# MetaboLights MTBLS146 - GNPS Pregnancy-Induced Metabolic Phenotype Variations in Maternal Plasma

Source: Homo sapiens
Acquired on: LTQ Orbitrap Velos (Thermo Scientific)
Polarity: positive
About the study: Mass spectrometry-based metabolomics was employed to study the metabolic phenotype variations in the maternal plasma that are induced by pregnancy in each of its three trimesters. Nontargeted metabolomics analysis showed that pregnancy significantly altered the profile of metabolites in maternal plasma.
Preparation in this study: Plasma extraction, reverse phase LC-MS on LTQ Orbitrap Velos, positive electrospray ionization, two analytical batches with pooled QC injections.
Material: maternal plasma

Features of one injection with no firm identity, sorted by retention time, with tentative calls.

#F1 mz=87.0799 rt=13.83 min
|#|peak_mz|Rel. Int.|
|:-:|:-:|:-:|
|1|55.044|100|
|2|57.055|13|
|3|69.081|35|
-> Ion formula probably C5H11O+. A better scan would help confirm this. Much of the strong signal is not assigned to this ion.

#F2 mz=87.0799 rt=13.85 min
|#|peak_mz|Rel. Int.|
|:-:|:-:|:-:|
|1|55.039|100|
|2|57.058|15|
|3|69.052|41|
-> Ion formula probably C5H11O+. A better scan would help confirm this. Much of the strong signal is not assigned to this ion.

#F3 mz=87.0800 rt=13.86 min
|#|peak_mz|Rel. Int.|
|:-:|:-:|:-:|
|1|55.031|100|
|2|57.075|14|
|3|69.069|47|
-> Ion formula C5H11O+; adduct and structure open. A better scan would help confirm this. Much of the strong signal is not assigned to this ion.

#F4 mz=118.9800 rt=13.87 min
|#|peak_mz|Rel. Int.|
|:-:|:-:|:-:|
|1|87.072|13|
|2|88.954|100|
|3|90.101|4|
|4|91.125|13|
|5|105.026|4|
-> Reads as inorganic or metal-containing ion. A better scan would help confirm this.

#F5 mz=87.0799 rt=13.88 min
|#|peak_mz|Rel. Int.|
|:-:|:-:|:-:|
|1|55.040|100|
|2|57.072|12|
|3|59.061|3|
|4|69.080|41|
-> Ion formula C5H11O+; adduct and structure open. A better scan would help confirm this. Much of the strong signal is not assigned to this ion.

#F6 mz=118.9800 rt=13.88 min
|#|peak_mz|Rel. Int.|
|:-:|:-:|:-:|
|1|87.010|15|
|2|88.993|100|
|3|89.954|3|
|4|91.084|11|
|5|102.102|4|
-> Reads as inorganic or metal-containing ion. A better scan would help confirm this.

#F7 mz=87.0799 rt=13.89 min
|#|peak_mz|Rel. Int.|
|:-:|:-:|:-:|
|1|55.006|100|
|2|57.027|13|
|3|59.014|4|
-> Ion formula probably C5H11O+. Much of the strong signal is not assigned to this ion.

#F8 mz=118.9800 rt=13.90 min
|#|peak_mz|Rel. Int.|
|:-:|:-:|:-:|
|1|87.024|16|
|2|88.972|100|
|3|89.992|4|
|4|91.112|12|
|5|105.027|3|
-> Reads as inorganic or metal-containing ion. A better scan would help confirm this.

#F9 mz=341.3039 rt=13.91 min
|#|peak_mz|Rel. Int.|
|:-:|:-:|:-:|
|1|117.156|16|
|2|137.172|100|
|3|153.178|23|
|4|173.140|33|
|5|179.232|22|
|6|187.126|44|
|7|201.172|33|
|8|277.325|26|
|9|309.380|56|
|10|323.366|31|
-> Ion formula probably C21H41O3+. A better scan would help confirm this. Much of the strong signal is not assigned to this ion.

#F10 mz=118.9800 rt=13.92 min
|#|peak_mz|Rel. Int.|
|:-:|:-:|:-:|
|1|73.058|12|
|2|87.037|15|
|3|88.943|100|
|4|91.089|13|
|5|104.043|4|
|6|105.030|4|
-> Reads as inorganic or metal-containing ion. A better scan would help confirm this.

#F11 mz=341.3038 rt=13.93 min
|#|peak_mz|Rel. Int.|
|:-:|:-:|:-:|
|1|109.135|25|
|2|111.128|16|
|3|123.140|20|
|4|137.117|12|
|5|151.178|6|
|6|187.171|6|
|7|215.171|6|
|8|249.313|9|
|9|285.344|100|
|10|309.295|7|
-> Ion formula probably C21H41O3+. A better scan would help confirm this. Much of the strong signal is not assigned to this ion.

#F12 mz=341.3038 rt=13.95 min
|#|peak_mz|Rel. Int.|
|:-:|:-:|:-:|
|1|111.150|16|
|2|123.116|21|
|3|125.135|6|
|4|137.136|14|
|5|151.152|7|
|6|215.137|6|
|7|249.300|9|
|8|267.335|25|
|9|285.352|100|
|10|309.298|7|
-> Ion formula probably C21H41O3+. A better scan would help confirm this. Much of the strong signal is not assigned to this ion.

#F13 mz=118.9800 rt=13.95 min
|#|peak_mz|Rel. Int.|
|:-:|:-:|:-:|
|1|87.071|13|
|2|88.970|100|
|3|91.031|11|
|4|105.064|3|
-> Reads as inorganic or metal-containing ion. A better scan would help confirm this.

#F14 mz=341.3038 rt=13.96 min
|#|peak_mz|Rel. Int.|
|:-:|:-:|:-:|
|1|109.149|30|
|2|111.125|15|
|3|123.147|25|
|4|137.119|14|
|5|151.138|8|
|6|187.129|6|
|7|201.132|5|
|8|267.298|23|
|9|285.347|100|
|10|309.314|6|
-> Ion formula probably C21H41O3+. A better scan would help confirm this. Much of the strong signal is not assigned to this ion.

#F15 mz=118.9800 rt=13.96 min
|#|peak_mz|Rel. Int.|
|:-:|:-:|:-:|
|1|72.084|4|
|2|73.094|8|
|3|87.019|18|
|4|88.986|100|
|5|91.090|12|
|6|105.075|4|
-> Reads as inorganic or metal-containing ion. A better scan would help confirm this.

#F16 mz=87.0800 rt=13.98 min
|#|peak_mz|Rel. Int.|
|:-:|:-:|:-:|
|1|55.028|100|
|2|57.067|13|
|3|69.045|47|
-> Ion formula probably C5H11O+. A better scan would help confirm this. Much of the strong signal is not assigned to this ion.

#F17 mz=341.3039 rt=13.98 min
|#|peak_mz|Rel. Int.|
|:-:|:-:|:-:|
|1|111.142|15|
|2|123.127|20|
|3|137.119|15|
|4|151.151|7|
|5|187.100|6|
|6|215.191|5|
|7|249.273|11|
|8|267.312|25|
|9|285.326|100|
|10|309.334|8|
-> Ion formula probably C21H41O3+. A better scan would help confirm this. Much of the strong signal is not assigned to this ion.

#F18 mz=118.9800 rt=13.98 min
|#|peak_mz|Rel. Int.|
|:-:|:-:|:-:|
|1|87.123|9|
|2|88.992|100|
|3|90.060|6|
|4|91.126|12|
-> Reads as inorganic or metal-containing ion. A better scan would help confirm this.

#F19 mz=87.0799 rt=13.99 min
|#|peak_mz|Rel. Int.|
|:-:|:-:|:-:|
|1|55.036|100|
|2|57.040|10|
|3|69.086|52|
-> Ion formula probably C5H11O+. Much of the strong signal is not assigned to this ion.

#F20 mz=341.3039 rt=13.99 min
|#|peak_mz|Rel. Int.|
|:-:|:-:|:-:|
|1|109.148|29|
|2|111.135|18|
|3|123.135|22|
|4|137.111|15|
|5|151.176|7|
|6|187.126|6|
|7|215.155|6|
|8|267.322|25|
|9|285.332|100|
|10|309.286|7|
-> Ion formula probably C21H41O3+. A better scan would help confirm this. Much of the strong signal is not assigned to this ion.

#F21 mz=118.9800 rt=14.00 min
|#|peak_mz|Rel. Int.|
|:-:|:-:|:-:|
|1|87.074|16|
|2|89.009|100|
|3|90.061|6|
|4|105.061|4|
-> Reads as inorganic or metal-containing ion. A better scan would help confirm this.

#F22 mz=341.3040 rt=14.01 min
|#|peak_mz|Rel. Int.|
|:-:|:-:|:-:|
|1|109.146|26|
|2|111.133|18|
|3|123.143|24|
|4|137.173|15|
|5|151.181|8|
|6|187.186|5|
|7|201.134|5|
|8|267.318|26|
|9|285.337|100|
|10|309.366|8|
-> Ion formula probably C21H41O3+. A better scan would help confirm this. Much of the strong signal is not assigned to this ion.

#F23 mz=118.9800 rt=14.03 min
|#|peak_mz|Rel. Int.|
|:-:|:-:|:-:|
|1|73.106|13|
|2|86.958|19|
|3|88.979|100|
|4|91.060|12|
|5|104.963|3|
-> Reads as inorganic or metal-containing ion.

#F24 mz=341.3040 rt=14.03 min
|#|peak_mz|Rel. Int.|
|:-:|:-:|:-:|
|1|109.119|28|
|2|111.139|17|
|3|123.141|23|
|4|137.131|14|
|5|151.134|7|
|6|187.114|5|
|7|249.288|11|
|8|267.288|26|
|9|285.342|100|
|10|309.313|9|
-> Ion formula probably C21H41O3+. A better scan would help confirm this. Much of the strong signal is not assigned to this ion.

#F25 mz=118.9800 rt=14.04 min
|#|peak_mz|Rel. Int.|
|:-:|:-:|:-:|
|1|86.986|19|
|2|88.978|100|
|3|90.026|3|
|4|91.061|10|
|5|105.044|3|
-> Reads as inorganic or metal-containing ion. A better scan would help confirm this.

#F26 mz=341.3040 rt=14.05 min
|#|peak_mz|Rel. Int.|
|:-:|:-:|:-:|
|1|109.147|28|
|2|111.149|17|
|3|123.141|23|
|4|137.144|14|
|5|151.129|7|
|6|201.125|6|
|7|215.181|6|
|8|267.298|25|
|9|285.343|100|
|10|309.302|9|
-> Ion formula probably C21H41O3+. A better scan would help confirm this. Much of the strong signal is not assigned to this ion.

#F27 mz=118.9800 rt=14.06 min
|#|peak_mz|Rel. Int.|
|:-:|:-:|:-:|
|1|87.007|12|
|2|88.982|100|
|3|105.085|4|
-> Reads as inorganic or metal-containing ion. A better scan would help confirm this.

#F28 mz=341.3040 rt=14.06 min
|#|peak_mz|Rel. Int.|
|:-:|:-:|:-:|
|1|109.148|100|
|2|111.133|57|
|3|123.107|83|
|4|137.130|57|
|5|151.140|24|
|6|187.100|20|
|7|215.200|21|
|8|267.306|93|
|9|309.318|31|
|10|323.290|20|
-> Ion formula probably C21H41O3+. A better scan would help confirm this. Much of the strong signal is not assigned to this ion.

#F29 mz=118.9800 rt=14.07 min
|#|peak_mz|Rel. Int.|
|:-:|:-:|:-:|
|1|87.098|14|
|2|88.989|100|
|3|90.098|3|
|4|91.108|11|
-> Reads as inorganic or metal-containing ion. A better scan would help confirm this.

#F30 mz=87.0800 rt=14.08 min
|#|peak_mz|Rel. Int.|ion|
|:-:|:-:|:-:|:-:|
|1|55.055|100|C4H7+ (CH4O lost)|
|2|57.049|12||
|3|69.080|50||
-> Ion formula probably C5H11O+. A better scan would help confirm this.
Chance of each structure for C5H10O [M+H]+: Isovaleraldehyde, CC(C)CC=O: 0.18 | 2-methylbutanal, CCC(C)C=O: 0.04 | Methyl isopropyl ketone, CC(=O)C(C)C: 0.03 | not listed: 0.75
